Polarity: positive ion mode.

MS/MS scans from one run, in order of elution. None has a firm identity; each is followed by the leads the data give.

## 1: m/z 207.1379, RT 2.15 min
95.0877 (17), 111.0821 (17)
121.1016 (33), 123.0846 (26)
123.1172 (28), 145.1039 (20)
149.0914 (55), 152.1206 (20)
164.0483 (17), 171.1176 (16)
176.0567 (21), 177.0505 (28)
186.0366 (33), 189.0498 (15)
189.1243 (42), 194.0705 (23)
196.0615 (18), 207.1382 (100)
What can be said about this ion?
Mass differences fit 2 H2O to 171.1176. Composition C13H19O2+; not identified further. Some main peaks are unassigned, so the spectrum may be mixed.

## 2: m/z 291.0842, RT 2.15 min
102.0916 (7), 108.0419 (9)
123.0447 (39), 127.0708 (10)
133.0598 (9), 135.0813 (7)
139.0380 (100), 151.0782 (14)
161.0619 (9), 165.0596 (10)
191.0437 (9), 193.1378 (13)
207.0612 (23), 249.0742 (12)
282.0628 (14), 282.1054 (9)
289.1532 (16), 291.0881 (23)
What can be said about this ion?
Mass differences fit C2H2O to 249.0742. By mass alone: 102.0916 C5H12NO+. No formula scored well. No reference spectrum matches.

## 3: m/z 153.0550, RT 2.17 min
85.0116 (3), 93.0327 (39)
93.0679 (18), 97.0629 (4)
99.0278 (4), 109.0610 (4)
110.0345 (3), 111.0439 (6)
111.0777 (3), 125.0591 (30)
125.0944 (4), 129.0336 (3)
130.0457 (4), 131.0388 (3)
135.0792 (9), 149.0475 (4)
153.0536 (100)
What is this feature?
Mass differences fit CO to 125.0591, C2H2O to 111.0439, C2H4O2 to 93.0327. [M+H]+ of C8H8O3; best candidate, uncertain: Vanillin, COc1cc(C=O)ccc1O. This scan alone may not settle the call. (p = 0.60).
Structure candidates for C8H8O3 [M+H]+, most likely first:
- Vanillin, COc1cc(C=O)ccc1O (0.60)
- 3-methylperoxybenzaldehyde, COOc1cccc(C=O)c1 (0.03)
- not listed (0.37)

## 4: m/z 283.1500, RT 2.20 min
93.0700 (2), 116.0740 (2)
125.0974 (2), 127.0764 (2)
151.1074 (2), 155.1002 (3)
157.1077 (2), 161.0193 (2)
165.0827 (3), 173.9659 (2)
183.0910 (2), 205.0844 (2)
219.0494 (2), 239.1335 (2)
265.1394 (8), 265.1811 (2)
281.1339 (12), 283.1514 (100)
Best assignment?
Mass differences fit H2O to 265.1394, C5H8O4 to 151.1074. Tentative composition C13H24NaO5+. This scan alone may not settle the call.

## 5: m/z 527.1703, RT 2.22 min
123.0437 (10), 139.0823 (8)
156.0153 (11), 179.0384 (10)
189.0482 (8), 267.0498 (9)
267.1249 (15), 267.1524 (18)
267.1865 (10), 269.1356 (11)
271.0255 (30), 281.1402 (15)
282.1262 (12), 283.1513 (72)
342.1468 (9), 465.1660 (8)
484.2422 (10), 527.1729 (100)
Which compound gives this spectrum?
Tentative composition C22H32NaO13+. This scan alone may not settle the call. (p = 0.77)

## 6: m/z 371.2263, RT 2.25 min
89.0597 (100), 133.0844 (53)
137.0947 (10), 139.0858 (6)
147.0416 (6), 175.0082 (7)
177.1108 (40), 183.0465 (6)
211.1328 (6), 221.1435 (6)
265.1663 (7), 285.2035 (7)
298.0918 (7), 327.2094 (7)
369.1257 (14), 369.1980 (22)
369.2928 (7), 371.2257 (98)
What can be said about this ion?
Composition C16H35O9+; not identified further. This scan alone may not settle the call.

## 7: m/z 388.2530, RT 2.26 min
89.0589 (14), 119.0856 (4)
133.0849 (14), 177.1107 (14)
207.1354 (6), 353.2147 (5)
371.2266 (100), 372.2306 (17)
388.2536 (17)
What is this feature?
Mass differences fit NH3 to 371.2266. [M+NH4]+ of C16H34O9; best candidate, uncertain: Octaethylene glycol, OCCOCCOCCOCCOCCOCCOCCOCCO. This scan alone may not settle the call. (p = 0.56).
Structure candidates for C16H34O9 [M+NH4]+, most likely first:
- Octaethylene glycol, OCCOCCOCCOCCOCCOCCOCCOCCO (0.56)
- not listed (0.44)

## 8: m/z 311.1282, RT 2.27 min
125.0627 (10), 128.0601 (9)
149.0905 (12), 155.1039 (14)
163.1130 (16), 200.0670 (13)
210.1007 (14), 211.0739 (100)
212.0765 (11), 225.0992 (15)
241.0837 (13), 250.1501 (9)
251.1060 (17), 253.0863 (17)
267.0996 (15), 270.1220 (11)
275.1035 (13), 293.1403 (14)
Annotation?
Mass differences fit C2H4O2 to 251.1060. Tentative composition C19H19O4+.

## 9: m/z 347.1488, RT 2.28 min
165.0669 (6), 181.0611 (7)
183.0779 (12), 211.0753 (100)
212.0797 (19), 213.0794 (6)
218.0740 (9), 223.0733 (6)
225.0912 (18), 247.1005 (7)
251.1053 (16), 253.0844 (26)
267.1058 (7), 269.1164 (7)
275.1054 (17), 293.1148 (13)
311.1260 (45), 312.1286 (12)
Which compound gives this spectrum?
Tentative composition C19H23O6+. This scan alone may not settle the call. (p = 0.81)

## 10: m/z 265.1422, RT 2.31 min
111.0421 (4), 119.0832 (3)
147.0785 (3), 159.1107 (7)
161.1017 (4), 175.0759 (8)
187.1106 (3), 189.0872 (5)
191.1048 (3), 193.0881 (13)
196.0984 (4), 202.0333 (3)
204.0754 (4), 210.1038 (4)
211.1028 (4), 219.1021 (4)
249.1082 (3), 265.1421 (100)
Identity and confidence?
Mass differences fit C6H10O4 to 119.0832. Composition C15H21O4+; not identified further. This scan alone may not settle the call.

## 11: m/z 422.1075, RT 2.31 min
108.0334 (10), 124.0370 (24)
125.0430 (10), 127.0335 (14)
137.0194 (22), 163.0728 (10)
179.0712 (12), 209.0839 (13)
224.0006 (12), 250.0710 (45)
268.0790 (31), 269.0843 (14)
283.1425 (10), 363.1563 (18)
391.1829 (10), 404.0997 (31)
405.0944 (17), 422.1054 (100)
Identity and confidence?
Composition C19H20NO10+; not identified further. This scan alone may not settle the call.

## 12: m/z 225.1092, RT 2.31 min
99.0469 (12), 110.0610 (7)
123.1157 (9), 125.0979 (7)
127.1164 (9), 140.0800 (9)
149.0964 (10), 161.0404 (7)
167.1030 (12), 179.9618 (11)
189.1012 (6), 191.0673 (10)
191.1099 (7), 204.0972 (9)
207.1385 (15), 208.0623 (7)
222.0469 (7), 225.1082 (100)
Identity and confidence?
Tentative composition C10H18NaO4+. This scan alone may not settle the call.

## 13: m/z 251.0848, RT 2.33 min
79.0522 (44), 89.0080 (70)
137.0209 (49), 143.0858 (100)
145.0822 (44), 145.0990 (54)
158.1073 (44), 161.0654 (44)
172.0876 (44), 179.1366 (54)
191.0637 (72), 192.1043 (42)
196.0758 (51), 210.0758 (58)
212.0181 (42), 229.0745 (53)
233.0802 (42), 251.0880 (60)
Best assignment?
Mass differences fit C2H4O2 to 191.0637. Tentative composition C12H15N2O2S+.

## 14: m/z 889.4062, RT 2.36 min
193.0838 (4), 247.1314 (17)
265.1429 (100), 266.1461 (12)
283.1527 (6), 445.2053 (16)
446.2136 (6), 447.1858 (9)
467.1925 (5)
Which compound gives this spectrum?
Tentative composition C42H65O20+. (p = 0.68)

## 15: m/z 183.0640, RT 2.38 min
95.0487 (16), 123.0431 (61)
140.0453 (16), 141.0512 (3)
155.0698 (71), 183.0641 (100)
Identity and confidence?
Mass differences fit CO to 155.0698, C2H4O2 to 123.0431. By mass alone: 155.0698 C8H11O3+, 140.0453 C5H6N3O2+. No formula scored well. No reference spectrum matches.
